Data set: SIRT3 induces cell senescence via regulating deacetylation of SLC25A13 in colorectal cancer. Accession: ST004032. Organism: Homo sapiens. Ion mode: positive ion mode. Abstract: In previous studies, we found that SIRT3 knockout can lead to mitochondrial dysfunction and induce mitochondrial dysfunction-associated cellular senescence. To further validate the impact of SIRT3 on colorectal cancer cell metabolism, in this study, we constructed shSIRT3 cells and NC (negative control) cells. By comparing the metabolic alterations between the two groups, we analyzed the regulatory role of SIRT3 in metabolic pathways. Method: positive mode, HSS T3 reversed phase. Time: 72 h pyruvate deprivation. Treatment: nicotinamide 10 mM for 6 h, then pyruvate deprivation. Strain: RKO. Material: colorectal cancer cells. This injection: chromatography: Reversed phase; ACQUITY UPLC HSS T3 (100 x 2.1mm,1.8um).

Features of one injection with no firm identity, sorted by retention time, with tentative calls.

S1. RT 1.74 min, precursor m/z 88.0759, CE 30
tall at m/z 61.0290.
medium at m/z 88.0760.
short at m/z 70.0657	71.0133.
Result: Ion formula probably C4H10NO+. Much of the strong signal is not assigned to this ion.

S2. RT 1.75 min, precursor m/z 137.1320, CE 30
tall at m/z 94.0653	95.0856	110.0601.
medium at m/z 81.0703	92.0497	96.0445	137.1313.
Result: Ion formula probably C10H17+. The spectrum may be mixed.

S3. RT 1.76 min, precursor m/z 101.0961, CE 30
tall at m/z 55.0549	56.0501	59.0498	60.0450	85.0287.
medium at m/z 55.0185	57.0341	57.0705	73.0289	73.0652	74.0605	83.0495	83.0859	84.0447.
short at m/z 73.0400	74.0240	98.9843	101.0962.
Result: Ion formula C6H13O+; adduct and structure open. Much of the strong signal is not assigned to this ion. The spectrum may be mixed.

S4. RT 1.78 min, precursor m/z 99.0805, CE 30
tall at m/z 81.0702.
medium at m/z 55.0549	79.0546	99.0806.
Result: C6H11O+; most likely C6H10O as [M+H]+. No structure assigned. The spectrum may be mixed.
Fragment ions: 55.0549 = C4H7+; 81.0702 = C6H9+; 99.0806 = precursor
Structure candidates for C6H10O [M+H]+, most likely first: Cyclohexanone, O=C1CCCCC1 (0.25); 3-methylcyclopentanone, CC1CCC(=O)C1 (0.08); 4-hexen-3-one, CC=CC(=O)CC (0.07); none of these (0.60)

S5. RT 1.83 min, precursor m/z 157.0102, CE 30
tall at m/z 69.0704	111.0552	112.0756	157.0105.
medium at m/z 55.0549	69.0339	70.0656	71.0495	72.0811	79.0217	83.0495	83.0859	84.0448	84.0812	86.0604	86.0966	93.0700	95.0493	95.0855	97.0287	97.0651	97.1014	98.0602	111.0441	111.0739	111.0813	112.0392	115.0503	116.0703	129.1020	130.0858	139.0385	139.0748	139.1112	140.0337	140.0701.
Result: Unassigned.

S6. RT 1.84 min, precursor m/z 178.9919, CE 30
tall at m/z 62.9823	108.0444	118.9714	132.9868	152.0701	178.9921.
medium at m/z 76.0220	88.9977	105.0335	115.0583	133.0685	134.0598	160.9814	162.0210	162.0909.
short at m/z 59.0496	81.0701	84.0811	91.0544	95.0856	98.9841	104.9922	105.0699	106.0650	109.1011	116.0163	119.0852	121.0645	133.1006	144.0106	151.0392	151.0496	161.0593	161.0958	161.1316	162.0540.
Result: Losses from the precursor: H2O to 160.9814, CH2O2 to 132.9868, C2H4O2 to 118.9714.

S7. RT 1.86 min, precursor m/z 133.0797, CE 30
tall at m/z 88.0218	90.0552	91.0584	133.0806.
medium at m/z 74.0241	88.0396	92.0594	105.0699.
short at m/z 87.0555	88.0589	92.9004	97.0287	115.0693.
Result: Ion formula C4H10N3O2+; adduct and structure open. The selected precursor is its M+1 isotope peak.

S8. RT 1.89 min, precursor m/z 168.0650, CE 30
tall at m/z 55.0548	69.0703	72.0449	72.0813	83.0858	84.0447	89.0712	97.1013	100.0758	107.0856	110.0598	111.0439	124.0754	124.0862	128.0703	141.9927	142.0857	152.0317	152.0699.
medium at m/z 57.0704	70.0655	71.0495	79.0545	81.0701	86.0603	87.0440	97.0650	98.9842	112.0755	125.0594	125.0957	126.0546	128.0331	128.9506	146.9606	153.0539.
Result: Ion formula C8H10NO3+; adduct and structure open. Another ion of the same compound would help confirm this. The spectrum may be mixed.

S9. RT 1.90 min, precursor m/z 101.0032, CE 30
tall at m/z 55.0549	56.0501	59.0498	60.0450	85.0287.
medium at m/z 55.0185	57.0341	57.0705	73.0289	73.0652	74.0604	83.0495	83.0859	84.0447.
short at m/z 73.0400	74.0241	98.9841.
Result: Not annotated. The spectrum may be mixed.

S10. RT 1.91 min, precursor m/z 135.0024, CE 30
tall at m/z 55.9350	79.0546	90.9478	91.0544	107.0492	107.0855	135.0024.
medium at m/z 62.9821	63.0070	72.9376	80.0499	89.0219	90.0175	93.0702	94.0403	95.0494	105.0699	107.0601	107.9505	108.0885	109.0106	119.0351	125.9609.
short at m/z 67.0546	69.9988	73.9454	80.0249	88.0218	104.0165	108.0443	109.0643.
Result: Not annotated.

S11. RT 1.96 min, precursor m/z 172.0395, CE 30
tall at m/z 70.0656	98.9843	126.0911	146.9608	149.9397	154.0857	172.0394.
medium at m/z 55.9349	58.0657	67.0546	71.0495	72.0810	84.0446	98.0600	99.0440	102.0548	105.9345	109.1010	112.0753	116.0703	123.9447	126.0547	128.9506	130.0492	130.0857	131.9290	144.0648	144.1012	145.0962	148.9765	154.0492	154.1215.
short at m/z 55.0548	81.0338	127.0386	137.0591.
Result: Ion formula probably C5H11NNaO2S+. Another ion of the same compound would help confirm this.

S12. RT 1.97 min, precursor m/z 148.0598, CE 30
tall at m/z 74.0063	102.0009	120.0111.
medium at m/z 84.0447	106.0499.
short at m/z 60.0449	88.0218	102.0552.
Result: Ion formula C5H10NO4+; adduct and structure open. Much of the strong signal is not assigned to this ion. The spectrum may be mixed.

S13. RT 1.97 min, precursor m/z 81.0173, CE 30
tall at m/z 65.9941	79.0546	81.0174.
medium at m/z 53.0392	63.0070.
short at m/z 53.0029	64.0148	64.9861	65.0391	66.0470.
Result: Losses from the precursor: H2O to 63.0070. The spectrum may be mixed.

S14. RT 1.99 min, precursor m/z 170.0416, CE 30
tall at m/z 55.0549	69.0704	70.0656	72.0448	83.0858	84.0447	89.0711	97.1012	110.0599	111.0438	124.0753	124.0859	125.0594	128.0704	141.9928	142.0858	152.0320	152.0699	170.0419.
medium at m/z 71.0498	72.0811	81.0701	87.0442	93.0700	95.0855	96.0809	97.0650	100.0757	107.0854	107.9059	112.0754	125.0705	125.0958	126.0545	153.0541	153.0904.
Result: Ion formula C5H9NNaO4+; adduct and structure open. This scan alone may not settle the call.

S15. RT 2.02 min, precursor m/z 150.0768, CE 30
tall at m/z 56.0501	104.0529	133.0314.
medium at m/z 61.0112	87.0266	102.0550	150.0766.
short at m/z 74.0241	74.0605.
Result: Ion formula probably C6H8N5+. Much of the strong signal is not assigned to this ion. The spectrum may be mixed.

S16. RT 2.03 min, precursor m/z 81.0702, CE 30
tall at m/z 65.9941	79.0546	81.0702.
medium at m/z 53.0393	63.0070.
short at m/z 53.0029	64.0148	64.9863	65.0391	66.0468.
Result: By mass alone: 79.0546 C6H7+. The spectrum may be mixed.
